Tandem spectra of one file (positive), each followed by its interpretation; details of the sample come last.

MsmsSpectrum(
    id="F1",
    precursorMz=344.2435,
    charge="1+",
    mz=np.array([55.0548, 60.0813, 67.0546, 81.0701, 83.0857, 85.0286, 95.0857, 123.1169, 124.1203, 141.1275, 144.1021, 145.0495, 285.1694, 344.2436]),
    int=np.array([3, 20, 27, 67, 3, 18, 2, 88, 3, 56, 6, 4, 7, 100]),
    label=["", "C3H10N+", "C5H7+", "C6H9+", "", "C4H5O2+", "", "C9H15+", "", "C9H17O+", "C7H14NO2+", "C6H9O4+ loss of C12H25NO", "C15H25O5+ loss of C3H9N", "precursor"]
)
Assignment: Ion C18H34NO5+, likely [M+H]+ of C18H33NO5; structure open. (p = 0.86). RT 3.4 min.

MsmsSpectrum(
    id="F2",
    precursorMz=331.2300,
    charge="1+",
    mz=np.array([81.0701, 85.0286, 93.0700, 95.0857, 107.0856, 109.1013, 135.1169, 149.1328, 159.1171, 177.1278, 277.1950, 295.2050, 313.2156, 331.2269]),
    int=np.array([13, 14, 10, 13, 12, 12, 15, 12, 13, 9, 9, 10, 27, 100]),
    label=["C6H9+", "C4H5O2+", "C7H9+", "C7H11+", "C8H11+", "C8H13+", "C10H15+ loss of C11H16O3", "C11H17+ loss of C10H14O3", "C12H15+ loss of C9H16O3", "C12H17O+ loss of C9H14O2", "C21H25+ loss of 3 H2O", "C21H27O+ loss of 2 H2O", "C21H29O2+ loss of H2O", "precursor"]
)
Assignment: Best ion formula, uncertain: C21H31O3+. (p = 0.80). RT 3.4 min.

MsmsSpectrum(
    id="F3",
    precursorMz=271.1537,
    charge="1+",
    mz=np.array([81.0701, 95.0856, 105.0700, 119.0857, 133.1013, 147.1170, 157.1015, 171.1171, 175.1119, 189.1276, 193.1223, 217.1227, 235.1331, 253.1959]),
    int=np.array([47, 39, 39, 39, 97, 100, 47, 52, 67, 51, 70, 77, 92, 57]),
    label=["C6H9+ loss of C8H14O5", "C7H11+ loss of C7H12O5", "C8H9+ loss of C6H14O5", "C9H11+ loss of C5H12O5", "C10H13+ loss of C4H10O5", "C11H15+ loss of C3H8O5", "C12H13+ loss of C2H10O5", "C13H15+ loss of CH8O5", "C12H15O+ loss of C2H8O4", "C13H17O+ loss of CH6O4", "C12H17O2+ loss of C2H6O3", "C14H17O2+ loss of 3 H2O", "C14H19O3+ loss of 2 H2O", ""]
)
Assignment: Ion C14H23O5+, likely [M+H]+ of C14H22O5; structure open. (p = 0.75). RT 3.5 min.

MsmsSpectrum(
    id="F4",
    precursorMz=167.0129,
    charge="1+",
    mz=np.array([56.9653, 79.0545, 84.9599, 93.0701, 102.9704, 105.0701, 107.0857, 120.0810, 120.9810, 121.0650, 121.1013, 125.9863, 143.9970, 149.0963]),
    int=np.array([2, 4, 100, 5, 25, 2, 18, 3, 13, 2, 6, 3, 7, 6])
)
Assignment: Likely inorganic or metal-containing ion. (p = 0.80). RT 3.5 min.

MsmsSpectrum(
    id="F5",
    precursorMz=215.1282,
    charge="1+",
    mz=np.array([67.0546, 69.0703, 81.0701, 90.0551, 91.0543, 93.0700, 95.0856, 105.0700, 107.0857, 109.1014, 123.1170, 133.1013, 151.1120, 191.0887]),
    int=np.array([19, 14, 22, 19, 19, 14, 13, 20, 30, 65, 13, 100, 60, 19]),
    label=["C5H7+ loss of C6H12O4", "C5H9+ loss of C6H10O4", "C6H9+ loss of C5H10O4", "", "C7H7+ loss of C4H12O4", "C7H9+ loss of C4H10O4", "C7H11+ loss of C4H8O4", "C8H9+ loss of C3H10O4", "C8H11+ loss of C3H8O4", "C8H13+ loss of C3H6O4", "C9H15+ loss of C2H4O4", "C10H13+ loss of CH6O4", "C10H15O+ loss of CH2O2 + H2O", ""]
)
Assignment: Ion C11H19O4+, likely [M+H]+ of C11H18O4; structure open. (p = 0.84). RT 3.5 min.

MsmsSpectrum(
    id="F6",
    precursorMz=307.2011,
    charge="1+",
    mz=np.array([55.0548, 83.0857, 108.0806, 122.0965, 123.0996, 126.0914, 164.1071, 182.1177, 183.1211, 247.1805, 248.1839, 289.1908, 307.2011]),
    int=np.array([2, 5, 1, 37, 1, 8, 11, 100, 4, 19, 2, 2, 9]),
    label=["", "C6H11+", "", "C8H12N+ loss of C9H15NO3", "", "C7H12NO+ loss of C10H15NO2", "C10H14NO+ loss of C7H13NO2", "C10H16NO2+ loss of C7H11NO", "", "C15H23N2O+ loss of C2H4O2", "", "", "precursor"]
)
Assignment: Best ion formula, uncertain: C17H27N2O3+. (p = 0.51). RT 3.5 min.

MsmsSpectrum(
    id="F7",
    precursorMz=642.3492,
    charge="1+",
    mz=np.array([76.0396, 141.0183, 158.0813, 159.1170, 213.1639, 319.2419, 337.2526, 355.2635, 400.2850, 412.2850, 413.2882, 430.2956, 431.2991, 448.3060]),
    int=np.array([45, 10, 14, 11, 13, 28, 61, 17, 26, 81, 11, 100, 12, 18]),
    label=["C2H6NO2+", "C6H5O4+", "C7H12NO3+", "C12H15+", "C16H21+", "C24H31+", "C24H33O+", "C24H35O2+", "C25H38NO3+", "C26H38NO3+", "", "C26H40NO4+", "", "C26H42NO5+ loss of C6H10O7"]
)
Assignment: Tentatively CC(CCC(=O)NCC(=O)O)C1CCC2C3C(O)CC4CC(OC5OC(C(=O)O)C(O)C(O)C5O)CCC4(C)C3CC(O)C12C or a related isomer (C32H51NO12, [M+H]+). Likely class: Steroids and steroid derivatives. (p = 0.52). RT 3.5 min.
Structure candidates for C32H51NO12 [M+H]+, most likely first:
- CC(CCC(=O)NCC(=O)O)C1CCC2C3C(O)CC4CC(OC5OC(C(=O)O)C(O)C(O)C5O)CCC4(C)C3CC(O)C12C 0.09
- CC(CCC(=O)NCC(=O)O)C1CCC2C3CCC4CC(OC5OC(C(=O)O)C(O)C(O)C5O)CC(O)C4(C)C3CC(O)C12C 0.04
- CC(CCC(=O)NCC(=O)O)C1CCC2C3C(O)CC4CC(O)CCC4(C)C3CC(OC3OC(C(=O)O)C(O)C(O)C3O)C12C (in silico) 0.03
- something else 0.84

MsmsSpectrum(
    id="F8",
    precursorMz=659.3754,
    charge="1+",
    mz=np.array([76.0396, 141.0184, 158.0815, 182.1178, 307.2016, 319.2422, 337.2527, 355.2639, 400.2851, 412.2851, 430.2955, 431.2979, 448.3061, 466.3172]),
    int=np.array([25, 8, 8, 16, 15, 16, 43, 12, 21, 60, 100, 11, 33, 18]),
    label=["C2H6NO2+", "C6H5O4+", "C7H12NO3+", "C10H16NO2+", "C17H27N2O3+", "C24H31+", "C24H33O+", "C24H35O2+", "C25H38NO3+", "C23H40O6+•", "C26H40NO4+", "", "C26H42NO5+", "C26H44NO6+ loss of C6H11NO6"]
)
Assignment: Tentatively CC(CCC(=O)NCC(=O)O)C1CCC2C3C(O)CC4CC(OC5OC(C(=O)O)C(O)C(O)C5O)CCC4(C)C3CC(O)C12C or a related isomer (C32H51NO12, [M+NH4]+). Likely class: Steroids and steroid derivatives. (p = 0.52). RT 3.5 min.
Structure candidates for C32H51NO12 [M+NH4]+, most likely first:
- CC(CCC(=O)NCC(=O)O)C1CCC2C3CCC4CC(OC5OC(C(=O)O)C(O)C(O)C5O)CC(O)C4(C)C3CC(O)C12C 0.05
- CC(CCC(=O)NCC(=O)O)C1CCC2C3C(O)CC4CC(OC5OC(C(=O)O)C(O)C(O)C5O)CCC4(C)C3CC(O)C12C 0.04
- CC(CCC(=O)NCC(=O)O)C1CCC2C3C(OC4OC(C(=O)O)C(O)C(O)C4O)C(O)C4CC(O)CCC4(C)C3CCC12C (in silico) 0.03
- something else 0.88

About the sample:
Organism or sample type: Homo sapiens
Instrument: Q Exactive
Study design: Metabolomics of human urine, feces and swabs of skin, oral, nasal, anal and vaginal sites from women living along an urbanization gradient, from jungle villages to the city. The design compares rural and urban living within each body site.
Extract: methanol
Method: C18 positive ESI, Q Exactive
Clinical group: healthy
Material: urine
Study: Amerindians UrbanizationGradient
MassIVE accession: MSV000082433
